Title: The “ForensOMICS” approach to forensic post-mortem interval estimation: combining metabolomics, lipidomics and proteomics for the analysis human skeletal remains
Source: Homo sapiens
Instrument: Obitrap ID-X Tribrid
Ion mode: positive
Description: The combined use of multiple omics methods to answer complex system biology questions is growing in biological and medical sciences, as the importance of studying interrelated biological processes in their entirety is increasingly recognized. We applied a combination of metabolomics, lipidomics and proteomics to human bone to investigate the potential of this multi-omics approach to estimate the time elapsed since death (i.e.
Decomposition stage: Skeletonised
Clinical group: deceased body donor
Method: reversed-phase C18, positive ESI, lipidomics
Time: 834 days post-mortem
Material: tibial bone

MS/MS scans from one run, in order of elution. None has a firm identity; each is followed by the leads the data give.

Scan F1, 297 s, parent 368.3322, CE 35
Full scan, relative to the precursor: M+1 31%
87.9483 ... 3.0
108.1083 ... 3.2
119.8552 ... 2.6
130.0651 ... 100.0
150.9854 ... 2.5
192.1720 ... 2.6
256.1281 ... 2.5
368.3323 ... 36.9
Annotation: Ranked ion formulas (unconfirmed): C26H42N+ (score 0.42, explains 50%). Low-mass fragments fit 130.0651 C9H8N+. Commonly read as 130.0651 (indole methylene), though other structures fit.

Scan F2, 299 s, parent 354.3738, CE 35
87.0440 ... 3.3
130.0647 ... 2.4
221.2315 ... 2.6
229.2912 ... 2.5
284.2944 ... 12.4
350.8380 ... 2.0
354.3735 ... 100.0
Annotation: Tentative composition C23H48NO+.

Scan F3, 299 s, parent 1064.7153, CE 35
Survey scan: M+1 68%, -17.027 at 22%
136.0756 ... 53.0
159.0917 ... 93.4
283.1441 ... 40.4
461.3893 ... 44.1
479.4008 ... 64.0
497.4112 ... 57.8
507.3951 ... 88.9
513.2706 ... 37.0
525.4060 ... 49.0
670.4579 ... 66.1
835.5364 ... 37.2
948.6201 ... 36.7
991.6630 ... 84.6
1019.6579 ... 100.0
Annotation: Losses from the precursor: C2H7N to 1019.6579. Low-mass fragments fit 159.0917 C10H11N2+, 136.0756 C8H10NO+. Commonly read as 159.0917 (tryptophan immonium), 136.0756 (tyrosine immonium), though other structures fit.

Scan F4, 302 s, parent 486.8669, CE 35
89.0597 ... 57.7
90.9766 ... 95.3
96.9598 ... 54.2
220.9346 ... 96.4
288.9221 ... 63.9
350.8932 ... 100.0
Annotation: Likely inorganic or metal-containing ion. The spectrum may be mixed.

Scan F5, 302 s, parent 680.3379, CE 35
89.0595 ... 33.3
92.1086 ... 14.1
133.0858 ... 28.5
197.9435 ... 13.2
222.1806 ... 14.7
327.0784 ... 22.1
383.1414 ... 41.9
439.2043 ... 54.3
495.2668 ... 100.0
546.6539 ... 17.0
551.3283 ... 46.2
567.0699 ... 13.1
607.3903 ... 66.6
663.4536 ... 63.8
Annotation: Low-mass fragments fit 89.0595 C4H9O2+. Commonly read as 89.0595 (polyethylene glycol unit), though other structures fit.

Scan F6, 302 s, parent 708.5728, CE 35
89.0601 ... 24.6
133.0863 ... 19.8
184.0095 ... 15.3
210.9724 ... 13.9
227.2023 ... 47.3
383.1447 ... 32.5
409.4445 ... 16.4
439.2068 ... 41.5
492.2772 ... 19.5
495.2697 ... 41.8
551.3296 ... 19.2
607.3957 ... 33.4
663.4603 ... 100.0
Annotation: Low-mass fragments fit 89.0601 C4H9O2+. Commonly read as 89.0601 (polyethylene glycol unit), though other structures fit. The spectrum may be mixed.

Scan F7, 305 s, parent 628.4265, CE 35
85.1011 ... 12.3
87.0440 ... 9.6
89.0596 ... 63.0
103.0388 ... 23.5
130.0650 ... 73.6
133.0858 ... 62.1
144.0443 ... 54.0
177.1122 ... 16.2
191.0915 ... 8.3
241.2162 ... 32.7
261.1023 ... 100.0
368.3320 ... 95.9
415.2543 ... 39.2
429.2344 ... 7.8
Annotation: Tentative composition C30H62NO12+. The call may need more than this one scan. The spectrum may be mixed.
Peak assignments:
m/z 85.1011 C6H13+
m/z 87.0440 C4H7O2+
m/z 89.0596 C4H9O2+
m/z 103.0388 C4H7O3+
m/z 177.1122 C8H17O4+
m/z 191.0915 C8H15O5+
m/z 241.2162 C15H29O2+
m/z 415.2543 C18H39O10+
m/z 429.2344 C18H37O11+

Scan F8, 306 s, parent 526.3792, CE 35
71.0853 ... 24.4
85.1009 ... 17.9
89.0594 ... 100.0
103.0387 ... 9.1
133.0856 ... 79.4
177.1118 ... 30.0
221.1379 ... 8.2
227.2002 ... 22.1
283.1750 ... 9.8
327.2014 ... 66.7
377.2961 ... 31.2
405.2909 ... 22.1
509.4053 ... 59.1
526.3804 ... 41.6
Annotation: Low-mass fragments fit 103.0387 C4H7O3+, 89.0594 C4H9O2+, 85.1009 C6H13+, 71.0853 C5H11+. Commonly read as 89.0594 (polyethylene glycol unit), though other structures fit. The spectrum may be mixed.

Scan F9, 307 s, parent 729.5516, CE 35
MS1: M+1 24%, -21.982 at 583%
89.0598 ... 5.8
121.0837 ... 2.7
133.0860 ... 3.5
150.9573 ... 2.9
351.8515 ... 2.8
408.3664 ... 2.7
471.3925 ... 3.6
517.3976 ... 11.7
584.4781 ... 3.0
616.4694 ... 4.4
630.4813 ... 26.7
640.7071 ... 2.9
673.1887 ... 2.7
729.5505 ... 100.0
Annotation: C40H74N4NaO6+; most likely C40H74N4O6 as [M+Na]+. No structure assigned. This ion alone may not settle the call.
Peak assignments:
m/z 471.3925 C28H52N2NaO2+
m/z 630.4813 C35H65N3NaO5+ (C5H9NO lost)
m/z 729.5505 C40H74N4NaO6+ (precursor)

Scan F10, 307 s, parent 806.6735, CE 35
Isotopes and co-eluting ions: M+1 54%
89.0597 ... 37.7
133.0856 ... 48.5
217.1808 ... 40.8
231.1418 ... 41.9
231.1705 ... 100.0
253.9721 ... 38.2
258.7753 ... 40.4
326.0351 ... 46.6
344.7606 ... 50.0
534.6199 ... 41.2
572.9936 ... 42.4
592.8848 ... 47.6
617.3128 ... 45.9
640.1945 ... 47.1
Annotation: Low-mass fragments fit 89.0597 C4H9O2+. Commonly read as 89.0597 (polyethylene glycol unit), though other structures fit.

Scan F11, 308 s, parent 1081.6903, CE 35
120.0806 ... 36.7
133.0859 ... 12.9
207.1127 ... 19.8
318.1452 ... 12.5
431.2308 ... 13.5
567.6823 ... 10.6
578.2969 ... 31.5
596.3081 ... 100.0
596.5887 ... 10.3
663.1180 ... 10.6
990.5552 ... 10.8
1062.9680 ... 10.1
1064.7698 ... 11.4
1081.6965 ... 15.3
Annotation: Low-mass fragments fit 120.0806 C8H10N+. Commonly read as 120.0806 (phenylalanine immonium), though other structures fit. The spectrum may be mixed.

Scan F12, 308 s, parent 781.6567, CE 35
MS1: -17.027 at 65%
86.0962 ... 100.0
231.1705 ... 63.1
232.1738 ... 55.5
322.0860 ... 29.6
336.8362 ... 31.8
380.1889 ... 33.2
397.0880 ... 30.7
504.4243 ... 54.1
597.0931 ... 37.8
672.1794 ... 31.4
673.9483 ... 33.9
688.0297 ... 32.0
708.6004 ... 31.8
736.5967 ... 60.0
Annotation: Losses from the precursor: C2H7N to 736.5967. Low-mass fragments fit 86.0962 C5H12N+. Commonly read as 86.0962 (leucine or isoleucine immonium), though other structures fit.

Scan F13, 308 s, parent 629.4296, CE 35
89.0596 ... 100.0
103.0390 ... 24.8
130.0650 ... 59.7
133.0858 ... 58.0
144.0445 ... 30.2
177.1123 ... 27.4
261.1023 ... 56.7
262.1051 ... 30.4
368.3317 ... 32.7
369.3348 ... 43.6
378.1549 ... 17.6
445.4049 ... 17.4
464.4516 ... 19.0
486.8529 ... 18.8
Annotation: Ranked ion formulas (unconfirmed): C33H62N2O7P+ (score 0.27, explains 75%). Low-mass fragments fit 130.0650 C9H8N+, 103.0390 C4H7O3+, 89.0596 C4H9O2+. Commonly read as 130.0650 (indole methylene), 89.0596 (polyethylene glycol unit), though other structures fit. The spectrum may be mixed.

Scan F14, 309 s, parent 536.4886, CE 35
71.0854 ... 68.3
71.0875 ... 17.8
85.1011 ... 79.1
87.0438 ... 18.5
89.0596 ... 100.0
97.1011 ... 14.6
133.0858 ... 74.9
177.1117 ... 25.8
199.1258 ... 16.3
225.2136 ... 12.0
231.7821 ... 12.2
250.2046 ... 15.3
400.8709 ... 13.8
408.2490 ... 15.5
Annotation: C30H66NO6+; most likely C30H62O6 as [M+NH4]+. No structure assigned. Likely class: Organooxygen compounds. The spectrum may be mixed.
Peak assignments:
m/z 71.0854 C5H11+
m/z 85.1011 C6H13+
m/z 87.0438 C4H7O2+
m/z 97.1011 C7H13+
Structure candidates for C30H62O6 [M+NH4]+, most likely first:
CCCCCCCCCCCCCCCCCCCCOCCOCCOCCOCCOCCO (in silico) 0.17
none of these 0.83

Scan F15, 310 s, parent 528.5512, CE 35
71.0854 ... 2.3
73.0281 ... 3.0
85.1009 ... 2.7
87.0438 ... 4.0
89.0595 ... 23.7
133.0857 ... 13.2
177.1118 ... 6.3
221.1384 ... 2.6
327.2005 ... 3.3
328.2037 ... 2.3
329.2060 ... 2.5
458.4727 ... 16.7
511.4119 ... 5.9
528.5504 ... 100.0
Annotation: Low-mass fragments fit 89.0595 C4H9O2+, 87.0438 C4H7O2+, 85.1009 C6H13+, 73.0281 C3H5O2+, 71.0854 C5H11+. Commonly read as 89.0595 (polyethylene glycol unit), though other structures fit. The spectrum may be mixed.
